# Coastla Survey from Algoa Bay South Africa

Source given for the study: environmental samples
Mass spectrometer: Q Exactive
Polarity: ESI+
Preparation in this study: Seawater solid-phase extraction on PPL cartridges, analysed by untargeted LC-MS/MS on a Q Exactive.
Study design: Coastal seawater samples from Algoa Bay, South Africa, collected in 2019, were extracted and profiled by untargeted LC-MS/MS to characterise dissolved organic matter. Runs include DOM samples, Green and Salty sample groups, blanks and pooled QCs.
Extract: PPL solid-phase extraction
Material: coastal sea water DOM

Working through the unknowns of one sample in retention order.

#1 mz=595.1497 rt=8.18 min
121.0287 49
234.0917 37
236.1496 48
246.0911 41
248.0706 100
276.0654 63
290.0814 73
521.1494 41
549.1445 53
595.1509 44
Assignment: Ranked ion formulas (unconfirmed): C36H23N2O7+, score 0.39. Neutral losses: CH2O2 to 549.1445, C2H2O3 to 521.1494.

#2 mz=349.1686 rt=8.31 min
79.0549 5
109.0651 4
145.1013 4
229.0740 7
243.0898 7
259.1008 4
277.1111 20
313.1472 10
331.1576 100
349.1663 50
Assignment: Ranked ion formulas (unconfirmed): C16H29O6S+, score 0.68; C18H26N2O3P+, score 0.09. The first would be C16H28O6S as [M+H]+. If C16H29O6S+: fragment formulas: 331.1576 C16H27O5S+, 313.1472 C16H25O4S+, 277.1111 C12H21O5S+, 259.1008 C12H19O4S+, 243.0898 C8H19O6S+, 229.0740 C7H17O6S+, 79.0549 C6H7+. Neutral losses: H2O to 331.1576.

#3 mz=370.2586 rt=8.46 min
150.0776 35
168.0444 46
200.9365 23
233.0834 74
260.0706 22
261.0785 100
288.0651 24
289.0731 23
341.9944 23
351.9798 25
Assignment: Ion C20H36NO5+, likely [M+NH4]+ of C20H32O5; structure open.

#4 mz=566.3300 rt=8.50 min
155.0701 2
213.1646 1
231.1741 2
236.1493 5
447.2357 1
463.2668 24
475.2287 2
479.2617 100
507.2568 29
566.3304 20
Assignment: Ranked ion formulas (unconfirmed): C28H49NNaO9+, score 0.31. Neutral losses: C3H9N to 507.2568.

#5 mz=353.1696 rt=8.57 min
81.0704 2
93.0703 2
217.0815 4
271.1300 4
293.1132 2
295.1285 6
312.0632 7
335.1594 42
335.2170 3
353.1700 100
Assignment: Neutral losses: H2O to 335.1594.

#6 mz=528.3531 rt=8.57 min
144.1019 8 C7H14NO2+
162.1125 3
236.1492 100 C10H22NO5+
293.2110 2
390.2482 5 C19H36NO7+ (loss of C9H14O)
423.2740 13 C24H39O6+ (loss of C4H11NO2)
451.2690 5 C25H39O7+ (loss of C3H11NO)
492.3320 4
510.3428 26 C28H48NO7+ (loss of H2O)
528.3531 32 precursor
Assignment: Tentatively the lipid LDGTS 18:3;O2 (C28H49NO8, [M+H]+).

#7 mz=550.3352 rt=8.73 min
138.1277 1
447.2720 16 C24H40NaO6+ (loss of C4H9NO2)
463.2668 100 C24H40NaO7+ (loss of C4H9NO)
491.2615 6 C25H40NaO8+ (loss of C3H9N)
550.3352 22 precursor
Assignment: Tentatively the lipid LDGTS 18:3;O2 (C28H49NO8, [M+Na]+). This ion alone may not settle the call.

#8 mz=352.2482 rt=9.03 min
93.0704 8 C7H9+
107.0860 9 C8H11+
119.0859 9 C9H11+
159.0805 40 C11H11O+ (loss of C9H23NO3)
233.1536 17 C15H21O2+ (loss of C5H13NO2)
253.1581 10
271.1694 32 C18H23O2+ (loss of C2H11NO2)
289.1798 100 C18H25O3+ (loss of C2H9NO)
292.2277 14 C18H30NO2+ (loss of C2H4O2)
352.2516 10 precursor
Assignment: Ion C20H34NO4+, likely [M+NH4]+ of C20H30O4; structure open.
